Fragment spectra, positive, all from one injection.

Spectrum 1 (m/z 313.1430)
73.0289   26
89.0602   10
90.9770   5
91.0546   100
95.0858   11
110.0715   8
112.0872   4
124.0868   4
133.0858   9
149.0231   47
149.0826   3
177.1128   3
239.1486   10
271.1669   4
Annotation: [M+H]+ of C19H20O4; a weak lead is Benzyl butyl phthalate, CCCCOC(=O)c1ccccc1C(=O)OCc1ccccc1 or something close to it. Class: Benzene and substituted derivatives. Confidence 0.70. Observed at 11.5 min.
Annotated peaks: 73.0289: C3H5O2+; 91.0546: C7H7+; 95.0858: C7H11+; 149.0231: C8H5O3+
Candidates for C19H20O4 [M+H]+, with the chance of each: Benzyl butyl phthalate, CCCCOC(=O)c1ccccc1C(=O)OCc1ccccc1: 0.70; none of these: 0.30

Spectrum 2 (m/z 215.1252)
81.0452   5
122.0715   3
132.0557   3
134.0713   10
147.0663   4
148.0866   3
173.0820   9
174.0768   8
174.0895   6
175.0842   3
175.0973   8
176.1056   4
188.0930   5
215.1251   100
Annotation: By mass alone: 148.0866 C8H10N3+, 134.0713 C7H8N3+, 122.0715 C6H8N3+. No confident formula. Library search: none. Observed at 11.5 min.

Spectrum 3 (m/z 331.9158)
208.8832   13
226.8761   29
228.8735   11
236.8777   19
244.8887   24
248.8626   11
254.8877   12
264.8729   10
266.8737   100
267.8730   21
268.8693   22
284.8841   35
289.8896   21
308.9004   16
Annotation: Likely inorganic or metal-containing ion. Confidence 0.80. Observed at 12.3 min.

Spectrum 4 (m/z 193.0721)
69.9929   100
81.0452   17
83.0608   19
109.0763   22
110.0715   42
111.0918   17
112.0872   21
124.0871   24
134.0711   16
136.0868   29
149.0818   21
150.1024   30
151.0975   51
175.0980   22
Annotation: Tentative composition C8H9N4O2+. The call may need more than this one scan. Confidence 0.84. Observed at 11.6 min.
Annotated peaks: 69.9929: C2NO2+; 81.0452: C4H5N2+; 83.0608: C4H7N2+; 109.0763: C6H9N2+ loss of C2N2O2; 110.0715: C5H8N3+ loss of C3HNO2; 134.0711: C7H8N3+ loss of CHNO2; 149.0818: C7H9N4+ loss of CO2

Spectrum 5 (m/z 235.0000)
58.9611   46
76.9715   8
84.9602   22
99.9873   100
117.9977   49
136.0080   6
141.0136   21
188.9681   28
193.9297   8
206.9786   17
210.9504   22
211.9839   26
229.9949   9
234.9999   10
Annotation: Likely inorganic or metal-containing ion. Confidence 0.80. Observed at 12.2 min.

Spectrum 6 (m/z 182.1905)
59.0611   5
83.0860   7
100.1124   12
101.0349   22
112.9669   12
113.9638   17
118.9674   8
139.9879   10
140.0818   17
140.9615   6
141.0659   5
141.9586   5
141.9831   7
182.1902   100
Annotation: Composition C12H24N+; not identified further. This scan alone may not settle the call. Observed at 12.0 min.

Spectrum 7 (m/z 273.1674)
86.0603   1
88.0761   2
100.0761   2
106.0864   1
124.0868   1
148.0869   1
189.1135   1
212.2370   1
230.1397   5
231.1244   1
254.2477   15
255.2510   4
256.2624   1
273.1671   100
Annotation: By mass alone: 148.0869 C8H10N3+, 124.0868 C6H10N3+, 106.0864 C4H12NO2+, 100.0761 C5H10NO+, 88.0761 C4H10NO+, 86.0603 C4H8NO+. No confident formula. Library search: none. Observed at 12.0 min.

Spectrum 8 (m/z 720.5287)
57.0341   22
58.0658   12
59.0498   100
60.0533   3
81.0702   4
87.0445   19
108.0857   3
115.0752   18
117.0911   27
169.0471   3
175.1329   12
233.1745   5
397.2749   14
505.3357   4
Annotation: By mass alone: 117.0911 C6H13O2+, 87.0445 C4H7O2+, 59.0498 C3H7O+, 58.0658 C3H8N+, 57.0341 C3H5O+. No confident formula. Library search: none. Observed at 11.6 min.

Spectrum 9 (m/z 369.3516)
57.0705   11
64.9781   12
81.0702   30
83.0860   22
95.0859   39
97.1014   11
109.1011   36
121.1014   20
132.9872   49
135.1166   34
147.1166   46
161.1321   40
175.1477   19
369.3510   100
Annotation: Composition C27H45+; not identified further. Class: Steroids and steroid derivatives. Confidence 1.00. Observed at 11.7 min.
Annotated peaks: 57.0705: C4H9+; 81.0702: C6H9+; 83.0860: C6H11+; 95.0859: C7H11+; 97.1014: C7H13+; 109.1011: C8H13+; 121.1014: C9H13+; 135.1166: C10H15+; 147.1166: C11H15+; 161.1321: C12H17+; 175.1477: C13H19+; 369.3510: C27H45+ precursor

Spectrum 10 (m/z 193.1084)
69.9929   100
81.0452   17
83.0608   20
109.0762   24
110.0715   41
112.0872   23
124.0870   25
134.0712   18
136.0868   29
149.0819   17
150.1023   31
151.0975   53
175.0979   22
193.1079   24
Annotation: Composition C9H13N4O+; not identified further. Another ion of the same compound would help confirm this. Confidence 0.92. Observed at 11.9 min.
Annotated peaks: 81.0452: C4H5N2+; 83.0608: C4H7N2+; 109.0762: C6H9N2+ loss of C3H4N2O; 110.0715: C5H8N3+ loss of C4H5NO; 112.0872: C5H10N3+ loss of C4H3NO; 124.0870: C6H10N3+ loss of C3H3NO; 134.0712: C7H8N3+ loss of C2H5NO; 136.0868: C7H10N3+ loss of C2H3NO; 149.0819: C7H9N4+ loss of C2H4O; 150.1023: C8H12N3+ loss of HNCO; 151.0975: C7H11N4+ loss of C2H2O; 175.0979: C9H11N4+ loss of H2O; 193.1079: C9H13N4O+ precursor

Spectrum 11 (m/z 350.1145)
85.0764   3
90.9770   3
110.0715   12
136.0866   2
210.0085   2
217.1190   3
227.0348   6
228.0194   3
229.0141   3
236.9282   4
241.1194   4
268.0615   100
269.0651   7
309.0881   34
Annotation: By mass alone: 110.0715 C5H8N3+. Formula candidates: C14H21N3NaO4S+ (77% of fragment height). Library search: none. Observed at 12.1 min.

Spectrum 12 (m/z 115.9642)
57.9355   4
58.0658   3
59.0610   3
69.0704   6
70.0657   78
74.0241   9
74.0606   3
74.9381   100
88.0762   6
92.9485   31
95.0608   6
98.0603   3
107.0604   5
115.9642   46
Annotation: Reads as nickel adduct ion (NiC2H4NO+). Confidence 0.82. Observed at 12.2 min.

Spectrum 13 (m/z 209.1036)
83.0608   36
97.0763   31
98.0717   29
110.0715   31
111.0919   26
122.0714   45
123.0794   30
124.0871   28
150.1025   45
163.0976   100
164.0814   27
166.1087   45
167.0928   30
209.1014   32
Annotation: Tentative composition C9H13N4O2+. Confidence 0.78. Observed at 12.0 min.
Annotated peaks: 83.0608: C4H7N2+; 97.0763: C5H9N2+; 98.0717: C4H8N3+; 110.0715: C5H8N3+ loss of C4H5NO2; 111.0919: C6H11N2+ loss of C3H2N2O2; 122.0714: C6H8N3+ loss of C3H5NO2; 123.0794: C6H9N3+•; 124.0871: C6H10N3+ loss of C3H3NO2; 150.1025: C8H12N3+ loss of CHNO2; 163.0976: C8H11N4+ loss of CH2O2; 164.0814: C8H10N3O+ loss of CH3NO; 167.0928: C7H11N4O+ loss of C2H2O; 209.1014: C9H13N4O2+ precursor

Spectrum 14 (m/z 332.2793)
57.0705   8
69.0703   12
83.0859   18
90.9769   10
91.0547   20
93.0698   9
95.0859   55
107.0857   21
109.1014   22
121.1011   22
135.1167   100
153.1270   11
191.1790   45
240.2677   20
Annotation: Likely formula C18H34O4 ([M+NH4]+, ion C18H38NO4+). Confidence 0.87. Observed at 11.7 min.
Annotated peaks: 57.0705: C4H9+; 69.0703: C5H9+; 83.0859: C6H11+; 91.0547: C7H7+; 93.0698: C7H9+; 95.0859: C7H11+; 107.0857: C8H11+; 109.1014: C8H13+; 121.1011: C9H13+; 135.1167: C10H15+; 153.1270: C10H17O+
Candidates for C18H34O4 [M+NH4]+, with the chance of each: CC(C)CC(C)(C#CC(C)(CC(C)C)OCCO)OCCO: 0.18; none of these: 0.82

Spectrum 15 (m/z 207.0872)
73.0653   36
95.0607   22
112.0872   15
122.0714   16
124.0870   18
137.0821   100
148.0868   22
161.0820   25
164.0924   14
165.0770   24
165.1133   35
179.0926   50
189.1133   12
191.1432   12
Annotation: Tentative composition C9H11N4O2+. Confidence 0.59. Observed at 11.8 min.
Annotated peaks: 95.0607: C5H7N2+; 122.0714: C6H8N3+ loss of C3H3NO2; 124.0870: C6H10N3+ loss of C3HNO2; 137.0821: C6H9N4+ loss of C3H2O2; 148.0868: C8H10N3+ loss of CHNO2; 161.0820: C8H9N4+ loss of CH2O2; 165.0770: C7H9N4O+ loss of C2H2O; 179.0926: C8H11N4O+ loss of CO

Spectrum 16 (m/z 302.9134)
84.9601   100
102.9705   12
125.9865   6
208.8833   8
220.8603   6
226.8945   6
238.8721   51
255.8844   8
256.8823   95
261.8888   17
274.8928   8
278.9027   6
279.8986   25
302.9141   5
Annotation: Likely inorganic or metal-containing ion. Confidence 0.80. Observed at 12.2 min.

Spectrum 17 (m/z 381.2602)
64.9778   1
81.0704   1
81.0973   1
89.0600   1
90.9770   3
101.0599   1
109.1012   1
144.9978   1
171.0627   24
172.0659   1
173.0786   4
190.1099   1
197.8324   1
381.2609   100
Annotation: Tentative composition C20H38NaO5+. Confidence 0.67. Observed at 11.3 min.
Annotated peaks: 171.0627: C6H12NaO4+; 173.0786: C6H14NaO4+; 381.2609: C20H38NaO5+ precursor

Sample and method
Instrument: Q Exactive
Method: C18 positive ESI Q Exactive Plus
Run type: standard
Project: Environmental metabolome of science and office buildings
